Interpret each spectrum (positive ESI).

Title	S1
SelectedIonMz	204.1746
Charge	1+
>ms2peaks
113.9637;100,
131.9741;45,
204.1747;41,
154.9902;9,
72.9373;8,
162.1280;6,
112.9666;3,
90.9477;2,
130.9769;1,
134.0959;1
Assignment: Best ion formula, uncertain: C14H22N+. The call may need more than this one scan. Much of the strong signal is not assigned to this ion. Retention 9.1 min.

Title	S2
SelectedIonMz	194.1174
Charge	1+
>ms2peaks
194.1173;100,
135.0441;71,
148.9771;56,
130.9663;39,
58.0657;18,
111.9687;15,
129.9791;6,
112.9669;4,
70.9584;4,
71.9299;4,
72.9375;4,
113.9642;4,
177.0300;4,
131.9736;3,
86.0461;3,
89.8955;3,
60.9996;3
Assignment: Peaks explained: 135.0441 C8H7O2+, 58.0657 C3H8N+. Likely formula C11H16NO2 ([M]+, ion C11H16NO2+). Retention 9.2 min.

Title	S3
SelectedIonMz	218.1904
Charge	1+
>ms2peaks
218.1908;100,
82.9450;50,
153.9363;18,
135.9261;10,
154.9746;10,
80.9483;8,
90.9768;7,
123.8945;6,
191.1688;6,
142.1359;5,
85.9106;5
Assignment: Reads as inorganic or metal-containing ion. A better scan would help confirm this. Retention 9.2 min.

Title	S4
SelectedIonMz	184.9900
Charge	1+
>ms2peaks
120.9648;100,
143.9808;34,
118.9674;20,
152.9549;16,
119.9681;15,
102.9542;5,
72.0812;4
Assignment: Reads as inorganic or metal-containing ion. Retention 9.2 min.

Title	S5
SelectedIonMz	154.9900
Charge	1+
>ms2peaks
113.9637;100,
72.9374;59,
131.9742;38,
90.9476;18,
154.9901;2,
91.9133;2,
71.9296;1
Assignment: Reads as inorganic or metal-containing ion. Retention 9.2 min.

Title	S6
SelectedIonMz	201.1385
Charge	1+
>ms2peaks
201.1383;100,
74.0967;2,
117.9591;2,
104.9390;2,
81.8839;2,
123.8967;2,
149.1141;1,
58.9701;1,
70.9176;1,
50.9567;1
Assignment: Best ion formula, uncertain: C13H17N2+. A better scan would help confirm this. Retention 9.3 min.

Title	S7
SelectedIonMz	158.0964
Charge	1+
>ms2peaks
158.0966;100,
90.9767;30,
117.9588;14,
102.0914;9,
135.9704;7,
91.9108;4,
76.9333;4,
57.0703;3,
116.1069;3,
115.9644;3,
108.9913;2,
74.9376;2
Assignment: Reads as inorganic or metal-containing ion. A better scan would help confirm this. Retention 9.3 min.

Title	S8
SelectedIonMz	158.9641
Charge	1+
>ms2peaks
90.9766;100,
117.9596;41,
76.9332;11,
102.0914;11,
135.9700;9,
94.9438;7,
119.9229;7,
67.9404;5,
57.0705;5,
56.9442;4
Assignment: Reads as inorganic or metal-containing ion. Retention 9.4 min.

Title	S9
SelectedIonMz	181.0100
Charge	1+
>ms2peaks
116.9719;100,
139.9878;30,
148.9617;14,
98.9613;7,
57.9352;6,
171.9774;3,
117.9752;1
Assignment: Reads as inorganic or metal-containing ion. Retention 9.4 min.

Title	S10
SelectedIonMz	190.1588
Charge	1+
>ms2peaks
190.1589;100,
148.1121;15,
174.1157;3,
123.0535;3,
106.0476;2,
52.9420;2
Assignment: Likely formula C13H19N ([M+H]+, ion C13H20N+). Retention 9.4 min.

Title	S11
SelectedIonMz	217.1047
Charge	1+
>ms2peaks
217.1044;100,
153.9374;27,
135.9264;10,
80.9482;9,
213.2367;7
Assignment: Reads as inorganic or metal-containing ion. A better scan would help confirm this. Retention 9.5 min.

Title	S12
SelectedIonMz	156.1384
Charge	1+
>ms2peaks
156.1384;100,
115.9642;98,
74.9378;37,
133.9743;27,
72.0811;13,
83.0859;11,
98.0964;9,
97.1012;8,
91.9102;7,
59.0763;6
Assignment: Assigned ions: 98.0964 C6H12N+, 83.0859 C6H11+, 72.0811 C4H10N+. Likely formula C9H17NO ([M+H]+, ion C9H18NO+). Retention 9.5 min.

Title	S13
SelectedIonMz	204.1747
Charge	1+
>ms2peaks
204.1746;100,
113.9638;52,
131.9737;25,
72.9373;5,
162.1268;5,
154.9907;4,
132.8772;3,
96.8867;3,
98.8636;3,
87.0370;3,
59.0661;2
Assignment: Best ion formula, uncertain: C14H22N+. A better scan would help confirm this. Retention 9.5 min.

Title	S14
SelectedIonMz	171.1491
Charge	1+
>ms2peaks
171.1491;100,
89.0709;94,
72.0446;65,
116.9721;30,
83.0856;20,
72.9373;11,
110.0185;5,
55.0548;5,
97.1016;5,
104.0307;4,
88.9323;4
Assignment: [M+H]+ of C9H18N2O; best candidate, uncertain: 3-Cyclohexyl-1,1-dimethylurea, CN(C)C(=O)NC1CCCCC1. Retention 9.5 min.
Structure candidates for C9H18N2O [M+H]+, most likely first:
- 3-Cyclohexyl-1,1-dimethylurea, CN(C)C(=O)NC1CCCCC1, p=0.58
- not listed, p=0.42

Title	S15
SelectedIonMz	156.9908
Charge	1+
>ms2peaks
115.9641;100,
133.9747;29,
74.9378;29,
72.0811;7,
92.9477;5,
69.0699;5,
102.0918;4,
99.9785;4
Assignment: Reads as inorganic or metal-containing ion. Retention 9.5 min.

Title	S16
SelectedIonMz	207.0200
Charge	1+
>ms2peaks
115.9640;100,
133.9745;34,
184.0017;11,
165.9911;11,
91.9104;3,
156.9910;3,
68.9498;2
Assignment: Reads as inorganic or metal-containing ion. A better scan would help confirm this. Retention 9.6 min.

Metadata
Sample origin: Rattus norvegicus
Acquired on: Q Exactive
Sample: material: cecum; setting: site NY; extract: 50% MeOH; method: C18 reverse phase, positive mode, Q Exactive
Data set: CMI - SEED - Cecum Metabolomics
